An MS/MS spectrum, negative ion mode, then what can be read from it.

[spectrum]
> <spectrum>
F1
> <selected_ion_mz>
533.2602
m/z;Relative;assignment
59.014;100;C2H3O2-
87.009;49;C3H3O3-
134.876;40;
287.181;47;C22H23-
Interpretation: Best ion formula, uncertain: C25H41O12-. Another ion of the same compound would help confirm this. (p = 0.59) The spectrum may be mixed. tR 15.9 min. CE 30.

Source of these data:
Species: Caenorhabditis elegans
Mass spectrometer: Thermo Orbitrap ID-X Tribrid
This injection: genotype: osm-8(dr170) mutant; method: negative mode lipidomics, C18; material: whole worms (day 1 adults); medium: NGM plates with OP50, 51 mM NaCl; time: day 1 adult; sample source: C.Elegans tissue
Title: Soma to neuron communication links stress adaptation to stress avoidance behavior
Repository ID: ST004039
